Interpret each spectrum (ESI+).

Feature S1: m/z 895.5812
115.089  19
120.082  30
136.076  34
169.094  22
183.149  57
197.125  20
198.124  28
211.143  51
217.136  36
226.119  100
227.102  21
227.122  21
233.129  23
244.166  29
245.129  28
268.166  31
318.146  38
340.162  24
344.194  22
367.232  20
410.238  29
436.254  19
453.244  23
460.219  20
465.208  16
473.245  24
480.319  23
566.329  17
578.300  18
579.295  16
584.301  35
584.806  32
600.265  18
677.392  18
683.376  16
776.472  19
By mass alone: 136.076 C8H10NO+, 120.082 C8H10N+. Often a marker: 136.076 (tyrosine immonium), 120.082 (phenylalanine immonium); isomers are possible. tR 290 s.

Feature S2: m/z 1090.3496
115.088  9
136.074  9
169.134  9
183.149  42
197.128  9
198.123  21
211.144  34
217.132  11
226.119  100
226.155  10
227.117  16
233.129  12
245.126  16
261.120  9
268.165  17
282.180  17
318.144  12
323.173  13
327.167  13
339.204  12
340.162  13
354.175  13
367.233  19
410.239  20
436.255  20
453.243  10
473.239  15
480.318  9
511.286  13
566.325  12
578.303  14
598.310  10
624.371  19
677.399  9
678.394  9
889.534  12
By mass alone: 169.134 C9H17N2O+, 115.088 C5H11N2O+. tR 298 s.

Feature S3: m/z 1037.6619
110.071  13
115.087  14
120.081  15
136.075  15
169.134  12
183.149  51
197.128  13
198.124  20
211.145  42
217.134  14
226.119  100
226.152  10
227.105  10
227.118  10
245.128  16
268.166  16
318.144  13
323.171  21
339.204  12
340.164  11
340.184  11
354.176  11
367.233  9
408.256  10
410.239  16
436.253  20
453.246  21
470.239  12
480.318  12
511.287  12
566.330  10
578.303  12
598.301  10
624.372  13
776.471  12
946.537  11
By mass alone: 120.081 C8H10N+, 115.087 C5H11N2O+, 110.071 C5H8N3+. tR 300 s.

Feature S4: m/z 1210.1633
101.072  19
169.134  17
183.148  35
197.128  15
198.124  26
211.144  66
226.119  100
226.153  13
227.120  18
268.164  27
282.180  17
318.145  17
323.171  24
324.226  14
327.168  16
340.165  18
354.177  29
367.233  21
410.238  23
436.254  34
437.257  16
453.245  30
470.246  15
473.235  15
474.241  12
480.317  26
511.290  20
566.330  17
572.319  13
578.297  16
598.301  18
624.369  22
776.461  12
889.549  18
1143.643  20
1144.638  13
By mass alone: 169.134 C9H17N2O+, 101.072 C4H9N2O+. tR 302 s.

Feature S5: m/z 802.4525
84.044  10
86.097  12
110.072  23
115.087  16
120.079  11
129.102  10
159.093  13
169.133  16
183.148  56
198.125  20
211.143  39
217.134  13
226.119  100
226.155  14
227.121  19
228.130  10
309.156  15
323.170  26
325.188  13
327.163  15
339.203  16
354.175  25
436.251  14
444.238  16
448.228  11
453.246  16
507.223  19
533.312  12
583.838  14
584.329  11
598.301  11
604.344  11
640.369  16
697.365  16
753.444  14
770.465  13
By mass alone: 115.087 C5H11N2O+, 86.097 C5H12N+, 84.044 C4H6NO+. tR 302 s.

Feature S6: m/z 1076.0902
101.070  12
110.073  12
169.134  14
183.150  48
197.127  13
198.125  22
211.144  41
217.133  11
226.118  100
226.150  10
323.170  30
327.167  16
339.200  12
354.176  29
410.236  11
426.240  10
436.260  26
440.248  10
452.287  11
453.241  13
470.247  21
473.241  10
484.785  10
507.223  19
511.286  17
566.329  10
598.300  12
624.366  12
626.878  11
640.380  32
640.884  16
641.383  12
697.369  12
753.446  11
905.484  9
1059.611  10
By mass alone: 169.134 C9H17N2O+, 101.070 C4H9N2O+. tR 304 s.

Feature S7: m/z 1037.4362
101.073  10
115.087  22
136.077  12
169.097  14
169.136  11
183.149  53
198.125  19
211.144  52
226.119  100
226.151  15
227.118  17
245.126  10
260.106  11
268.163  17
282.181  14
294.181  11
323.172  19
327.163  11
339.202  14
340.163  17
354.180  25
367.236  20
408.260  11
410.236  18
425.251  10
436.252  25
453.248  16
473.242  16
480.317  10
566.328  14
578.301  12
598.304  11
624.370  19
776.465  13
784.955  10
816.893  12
By mass alone: 115.087 C5H11N2O+. tR 305 s.

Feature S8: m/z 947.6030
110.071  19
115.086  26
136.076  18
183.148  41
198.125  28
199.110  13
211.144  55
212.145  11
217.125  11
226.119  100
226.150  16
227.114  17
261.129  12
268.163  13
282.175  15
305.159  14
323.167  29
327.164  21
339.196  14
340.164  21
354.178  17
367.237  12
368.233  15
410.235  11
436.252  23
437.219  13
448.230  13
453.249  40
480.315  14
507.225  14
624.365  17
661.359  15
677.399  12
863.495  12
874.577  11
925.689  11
By mass alone: 136.076 C8H10NO+, 115.086 C5H11N2O+, 110.071 C5H8N3+. Often a marker: 136.076 (tyrosine immonium), 110.071 (histidine immonium); isomers are possible. tR 315 s.

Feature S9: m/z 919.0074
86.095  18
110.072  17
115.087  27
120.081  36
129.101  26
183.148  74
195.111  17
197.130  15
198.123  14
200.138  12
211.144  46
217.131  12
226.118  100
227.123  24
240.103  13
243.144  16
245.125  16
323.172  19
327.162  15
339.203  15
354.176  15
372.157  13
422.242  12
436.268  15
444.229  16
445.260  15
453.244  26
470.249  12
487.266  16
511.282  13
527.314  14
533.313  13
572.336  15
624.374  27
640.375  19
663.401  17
By mass alone: 120.081 C8H10N+, 115.087 C5H11N2O+. Often a marker: 120.081 (phenylalanine immonium); isomers are possible. tR 328 s.

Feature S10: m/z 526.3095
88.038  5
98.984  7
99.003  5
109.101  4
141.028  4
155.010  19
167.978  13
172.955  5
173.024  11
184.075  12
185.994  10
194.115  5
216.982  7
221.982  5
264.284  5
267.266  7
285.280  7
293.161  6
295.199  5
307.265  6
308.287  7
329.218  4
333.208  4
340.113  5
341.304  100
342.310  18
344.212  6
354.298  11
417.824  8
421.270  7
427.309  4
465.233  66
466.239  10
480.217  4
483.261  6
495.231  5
Likely the lipid LPS 18:0 (C24H48NO9P, [M+H]+). Confidence 0.76. tR 426 s.
Peak formulas, by exact mass: 421.270 C21H42O6P+; 341.304 C21H41O3+; 307.265 C20H35O2+; 285.280 C18H37O2+; 184.075 C5H15NO4P+; 155.010 C3H8O5P+; 98.984 H4O4P+

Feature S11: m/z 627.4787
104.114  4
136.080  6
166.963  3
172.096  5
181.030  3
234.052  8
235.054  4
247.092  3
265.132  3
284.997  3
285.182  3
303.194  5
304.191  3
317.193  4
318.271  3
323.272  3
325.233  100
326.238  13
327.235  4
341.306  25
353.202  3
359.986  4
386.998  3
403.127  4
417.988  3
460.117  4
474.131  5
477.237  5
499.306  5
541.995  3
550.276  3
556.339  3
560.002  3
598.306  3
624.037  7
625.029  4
Ion formula probably C34H68NaO8+. This scan alone may not settle the call. tR 429 s.

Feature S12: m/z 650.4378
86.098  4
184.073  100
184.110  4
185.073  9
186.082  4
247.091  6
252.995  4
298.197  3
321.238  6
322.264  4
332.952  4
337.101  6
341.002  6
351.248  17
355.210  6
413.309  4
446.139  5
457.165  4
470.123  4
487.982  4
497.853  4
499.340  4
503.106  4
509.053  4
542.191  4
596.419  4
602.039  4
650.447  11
Likely the lipid PC 25:1;O (C33H64NO9P, [M+H]+). Confidence 0.76. tR 451 s.
Peak formulas, by exact mass: 650.447 C33H65NO9P+ (precursor); 355.210 C19H31O6+; 184.073 C5H15NO4P+

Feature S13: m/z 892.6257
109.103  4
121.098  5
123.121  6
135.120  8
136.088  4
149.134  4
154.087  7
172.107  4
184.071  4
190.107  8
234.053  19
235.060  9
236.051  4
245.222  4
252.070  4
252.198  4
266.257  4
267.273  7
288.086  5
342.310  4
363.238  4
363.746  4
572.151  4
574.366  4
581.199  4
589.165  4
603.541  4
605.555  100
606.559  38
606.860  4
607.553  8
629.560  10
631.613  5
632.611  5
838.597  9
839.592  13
Ion formula probably C47H91NO12P+. Confidence 0.87. tR 531 s.
Peak formulas, by exact mass: 838.597 C47H85NO9P+ loss of 3 H2O; 631.613 C39H84O3P+; 605.555 C39H73O4+; 235.060 C12H11O5+; 234.053 C8H13NO5P+; 190.107 C8H16NO4+; 154.087 C8H12NO2+

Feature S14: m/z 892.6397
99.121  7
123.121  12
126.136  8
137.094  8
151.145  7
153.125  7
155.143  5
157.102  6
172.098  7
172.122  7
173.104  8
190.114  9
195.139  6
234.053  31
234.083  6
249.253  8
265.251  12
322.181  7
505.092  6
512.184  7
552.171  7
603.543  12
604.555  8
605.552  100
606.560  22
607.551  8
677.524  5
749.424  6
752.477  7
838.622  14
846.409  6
By mass alone: 172.098 C8H14NO3+, 157.102 C12H13+. tR 564 s.

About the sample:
Organism: Homo sapiens
Mass spectrometer: maXis
Run details: method: positive ESI, C18 RP-UPLC, maXis Impact, 10 uL injection; material: breast milk; extract: methanol-water (4:1); clinical group: healthy
Keywords: breast milk, GNPS, SEED CMI
MassIVE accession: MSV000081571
